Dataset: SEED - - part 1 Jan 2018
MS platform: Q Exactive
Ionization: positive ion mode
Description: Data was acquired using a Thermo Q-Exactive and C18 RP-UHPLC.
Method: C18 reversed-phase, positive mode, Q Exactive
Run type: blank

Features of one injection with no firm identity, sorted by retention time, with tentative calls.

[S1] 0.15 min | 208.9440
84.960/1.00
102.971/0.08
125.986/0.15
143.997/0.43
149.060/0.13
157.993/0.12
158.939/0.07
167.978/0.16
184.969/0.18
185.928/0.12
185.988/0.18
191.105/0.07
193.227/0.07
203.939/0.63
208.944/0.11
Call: Reads as inorganic or metal-containing ion.

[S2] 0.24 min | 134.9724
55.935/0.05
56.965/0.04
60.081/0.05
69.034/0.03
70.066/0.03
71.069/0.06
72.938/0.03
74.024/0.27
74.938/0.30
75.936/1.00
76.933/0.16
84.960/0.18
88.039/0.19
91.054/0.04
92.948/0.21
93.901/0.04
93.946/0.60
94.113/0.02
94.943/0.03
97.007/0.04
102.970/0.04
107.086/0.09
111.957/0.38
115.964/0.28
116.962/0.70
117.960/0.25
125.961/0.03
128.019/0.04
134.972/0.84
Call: Reads as inorganic or metal-containing ion.

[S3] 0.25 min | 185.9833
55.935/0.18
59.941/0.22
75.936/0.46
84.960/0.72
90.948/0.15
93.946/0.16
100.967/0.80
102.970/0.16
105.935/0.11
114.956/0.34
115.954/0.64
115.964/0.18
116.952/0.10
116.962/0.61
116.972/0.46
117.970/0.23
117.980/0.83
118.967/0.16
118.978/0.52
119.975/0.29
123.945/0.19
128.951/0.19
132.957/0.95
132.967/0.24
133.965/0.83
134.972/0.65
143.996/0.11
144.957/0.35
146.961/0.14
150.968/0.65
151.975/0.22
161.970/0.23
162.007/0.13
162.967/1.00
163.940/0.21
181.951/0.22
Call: Reads as inorganic or metal-containing ion.

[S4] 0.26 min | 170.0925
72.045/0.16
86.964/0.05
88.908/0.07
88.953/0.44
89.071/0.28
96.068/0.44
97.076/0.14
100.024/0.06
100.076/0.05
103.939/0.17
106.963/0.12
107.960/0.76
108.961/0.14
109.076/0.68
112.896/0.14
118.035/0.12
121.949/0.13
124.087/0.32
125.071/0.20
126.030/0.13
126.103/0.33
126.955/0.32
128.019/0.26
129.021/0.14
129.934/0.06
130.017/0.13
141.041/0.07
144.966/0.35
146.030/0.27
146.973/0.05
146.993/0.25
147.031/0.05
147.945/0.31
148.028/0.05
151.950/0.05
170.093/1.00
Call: Losses from the precursor: CO2 to 126.103, CH3NO to 125.071, CH2O2 to 124.087. Peaks explained: 126.103 C6H12N3+, 109.076 C6H9N2+. C7H12N3O2+; most likely C7H11N3O2 as [M+H]+. No structure assigned.

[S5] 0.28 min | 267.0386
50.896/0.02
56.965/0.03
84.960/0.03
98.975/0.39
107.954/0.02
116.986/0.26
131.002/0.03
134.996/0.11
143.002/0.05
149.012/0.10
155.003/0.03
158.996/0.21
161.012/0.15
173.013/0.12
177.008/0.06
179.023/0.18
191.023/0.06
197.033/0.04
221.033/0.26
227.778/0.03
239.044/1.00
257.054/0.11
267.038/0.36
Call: Reads as metal adduct ion.

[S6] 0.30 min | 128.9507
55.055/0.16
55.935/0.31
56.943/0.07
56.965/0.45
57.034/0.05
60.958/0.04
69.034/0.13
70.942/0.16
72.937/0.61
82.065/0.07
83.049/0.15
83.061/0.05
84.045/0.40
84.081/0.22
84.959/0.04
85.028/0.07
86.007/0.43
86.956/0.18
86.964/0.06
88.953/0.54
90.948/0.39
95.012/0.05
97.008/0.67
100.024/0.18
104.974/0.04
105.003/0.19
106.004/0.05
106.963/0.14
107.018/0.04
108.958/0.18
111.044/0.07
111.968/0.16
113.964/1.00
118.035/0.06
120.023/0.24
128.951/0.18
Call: Likely iron adduct ion: FeC2H3NO2+.

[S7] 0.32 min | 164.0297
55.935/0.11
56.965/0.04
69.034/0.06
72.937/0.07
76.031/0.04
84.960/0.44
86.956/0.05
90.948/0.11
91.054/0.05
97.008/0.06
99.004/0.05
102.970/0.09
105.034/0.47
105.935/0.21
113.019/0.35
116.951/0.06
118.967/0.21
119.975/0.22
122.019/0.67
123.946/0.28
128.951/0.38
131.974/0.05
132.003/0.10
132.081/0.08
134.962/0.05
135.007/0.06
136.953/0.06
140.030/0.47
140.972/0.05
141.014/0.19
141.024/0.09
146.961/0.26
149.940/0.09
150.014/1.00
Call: Losses from the precursor: C2H2O to 122.019.

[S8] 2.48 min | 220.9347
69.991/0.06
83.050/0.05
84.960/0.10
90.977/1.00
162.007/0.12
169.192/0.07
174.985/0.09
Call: Reads as inorganic or metal-containing ion.

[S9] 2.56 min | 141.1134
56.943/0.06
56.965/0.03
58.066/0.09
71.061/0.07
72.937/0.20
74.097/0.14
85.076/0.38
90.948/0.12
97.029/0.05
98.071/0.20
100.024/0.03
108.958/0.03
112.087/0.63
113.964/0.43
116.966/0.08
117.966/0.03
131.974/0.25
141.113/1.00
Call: [M+H]+ of C6H12N4; best candidate, uncertain: Methenamine, C1N2CN3CN1CN(C2)C3.
Ranked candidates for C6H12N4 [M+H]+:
  Methenamine, C1N2CN3CN1CN(C2)C3: 0.63
  1,3,5,7-tetrazatricyclo[5.1.1.13,5]decane, C1N2CN1CN1CN(C1)C2: 0.08
  none of these: 0.29

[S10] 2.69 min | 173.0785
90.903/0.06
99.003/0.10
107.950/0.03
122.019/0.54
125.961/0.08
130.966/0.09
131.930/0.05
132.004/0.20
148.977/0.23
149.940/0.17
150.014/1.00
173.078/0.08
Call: Ion formula probably C6H14NaO4+. The call may need more than this one scan. Some main peaks are unassigned, so the spectrum may be mixed.

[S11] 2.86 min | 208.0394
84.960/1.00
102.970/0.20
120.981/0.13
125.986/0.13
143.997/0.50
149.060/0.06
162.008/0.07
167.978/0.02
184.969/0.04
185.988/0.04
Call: Likely calcium adduct ion: CaC7H10N3O2+.

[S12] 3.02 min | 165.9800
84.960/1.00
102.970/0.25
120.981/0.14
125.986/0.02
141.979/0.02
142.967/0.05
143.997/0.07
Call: Reads as inorganic or metal-containing ion.

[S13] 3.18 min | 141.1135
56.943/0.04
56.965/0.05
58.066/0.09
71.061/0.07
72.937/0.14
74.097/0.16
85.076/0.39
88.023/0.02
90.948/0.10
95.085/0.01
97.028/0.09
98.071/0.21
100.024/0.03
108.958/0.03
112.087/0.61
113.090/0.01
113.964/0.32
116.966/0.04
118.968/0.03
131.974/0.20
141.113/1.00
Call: [M+H]+ of C6H12N4; best candidate, uncertain: Methenamine, C1N2CN3CN1CN(C2)C3.
Ranked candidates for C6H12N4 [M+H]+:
  Methenamine, C1N2CN3CN1CN(C2)C3: 0.63
  1,3,5,7-tetrazatricyclo[5.1.1.13,5]decane, C1N2CN1CN1CN(C1)C2: 0.08
  none of these: 0.29

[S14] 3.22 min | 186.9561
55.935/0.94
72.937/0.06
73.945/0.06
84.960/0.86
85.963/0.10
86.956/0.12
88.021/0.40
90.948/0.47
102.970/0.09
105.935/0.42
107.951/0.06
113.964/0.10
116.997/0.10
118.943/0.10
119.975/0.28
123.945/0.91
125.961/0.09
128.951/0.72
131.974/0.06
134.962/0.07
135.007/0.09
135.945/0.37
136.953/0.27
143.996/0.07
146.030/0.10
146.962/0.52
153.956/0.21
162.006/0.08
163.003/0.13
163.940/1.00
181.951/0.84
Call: Reads as inorganic or metal-containing ion.

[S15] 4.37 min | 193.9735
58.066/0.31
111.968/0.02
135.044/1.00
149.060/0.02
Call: Reads as inorganic or metal-containing ion. This scan alone may not settle the call.

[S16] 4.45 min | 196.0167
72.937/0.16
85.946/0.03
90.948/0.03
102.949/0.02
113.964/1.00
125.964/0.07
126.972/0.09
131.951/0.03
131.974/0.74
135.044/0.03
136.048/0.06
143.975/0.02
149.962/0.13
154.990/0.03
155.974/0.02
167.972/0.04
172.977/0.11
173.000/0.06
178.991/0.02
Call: Reads as inorganic or metal-containing ion.
